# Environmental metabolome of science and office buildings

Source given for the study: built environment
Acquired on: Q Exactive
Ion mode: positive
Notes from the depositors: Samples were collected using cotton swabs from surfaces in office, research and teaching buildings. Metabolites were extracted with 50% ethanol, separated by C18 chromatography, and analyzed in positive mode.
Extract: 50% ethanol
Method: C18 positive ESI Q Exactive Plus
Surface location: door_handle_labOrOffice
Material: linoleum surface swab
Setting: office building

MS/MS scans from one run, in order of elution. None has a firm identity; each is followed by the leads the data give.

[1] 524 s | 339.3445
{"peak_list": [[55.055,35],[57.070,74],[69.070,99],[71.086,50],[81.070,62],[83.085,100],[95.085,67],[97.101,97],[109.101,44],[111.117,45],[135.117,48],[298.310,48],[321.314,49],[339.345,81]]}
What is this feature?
Tentatively the lipid FA 22:1 amide (C22H43NO, [M+H]+). The selected precursor is its M+1 isotope peak. Confidence 0.89.

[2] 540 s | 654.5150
{"peak_list": [[57.070,5,"C4H9+"],[71.085,4,"C5H11+"],[81.070,4],[83.085,5,"C6H11+"],[89.060,13],[95.085,4],[97.101,6,"C7H13+"],[125.096,7],[133.086,8],[177.112,3],[189.112,5,"C9H17O4+"],[227.127,3],[311.294,100,"C20H39O2+"],[312.297,13]]}
Annotation?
Likely CCCCCCCCCCCCCCCCCC(=O)OCCOCCOCCOCCOCCOCCOCCOCCO or a close isomer (C34H68O10, [M+NH4]+). Class: Fatty Acyls. Confidence 0.70.
Possible structures for C34H68O10 [M+NH4]+ (probability): CCCCCCCCCCCCCCCCCC(=O)OCCOCCOCCOCCOCCOCCOCCOCCO 0.70; none of these 0.30

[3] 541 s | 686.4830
{"peak_list": [[81.070,25,"C6H9+"],[95.085,27,"C7H11+"],[97.101,23,"C7H13+"],[123.080,78,"C8H11O+"],[125.096,30],[141.091,24,"C8H13O2+"],[153.091,15,"C9H13O2+"],[187.096,29,"C9H15O4+"],[189.112,35,"C9H17O4+"],[227.128,100,"C12H19O4+"],[395.206,15],[413.217,83,"C21H33O8+"],[481.352,44,"C28H49O6+"],[651.445,33,"C37H63O9+ loss of H2O + NH3"]]}
Identity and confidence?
Tentative composition C37H68NO10+.

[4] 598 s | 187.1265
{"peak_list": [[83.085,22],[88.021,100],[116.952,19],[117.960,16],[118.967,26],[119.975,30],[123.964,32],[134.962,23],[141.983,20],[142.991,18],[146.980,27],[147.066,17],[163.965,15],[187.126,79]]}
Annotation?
Tentative composition C9H19N2S+. This spectrum alone may not be enough to confirm it. Some main peaks are unassigned, so the spectrum may be mixed.

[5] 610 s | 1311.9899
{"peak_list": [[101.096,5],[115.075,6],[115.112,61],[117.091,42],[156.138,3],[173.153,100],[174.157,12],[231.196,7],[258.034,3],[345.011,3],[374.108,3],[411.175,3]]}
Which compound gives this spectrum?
Small ions: 173.153 C10H21O2+, 117.091 C6H13O2+, 115.112 C7H15O+, 115.075 C6H11O2+, 101.096 C6H13O+.

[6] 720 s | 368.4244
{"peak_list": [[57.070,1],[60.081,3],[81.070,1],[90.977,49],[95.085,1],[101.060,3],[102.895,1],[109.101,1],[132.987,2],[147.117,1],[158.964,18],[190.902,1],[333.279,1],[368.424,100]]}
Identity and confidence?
Small ions: 101.060 C5H9O2+, 60.081 C3H10N+.

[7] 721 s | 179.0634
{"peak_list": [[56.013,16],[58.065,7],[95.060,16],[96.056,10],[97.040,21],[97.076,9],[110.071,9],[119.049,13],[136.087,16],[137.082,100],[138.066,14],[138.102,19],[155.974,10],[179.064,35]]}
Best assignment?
Small ions: 95.060 C5H7N2+.

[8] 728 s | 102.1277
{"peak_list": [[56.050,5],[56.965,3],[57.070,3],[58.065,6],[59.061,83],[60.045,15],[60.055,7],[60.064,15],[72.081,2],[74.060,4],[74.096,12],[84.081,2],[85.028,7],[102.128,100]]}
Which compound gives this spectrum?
Likely formula C6H15N ([M+H]+, ion C6H16N+).
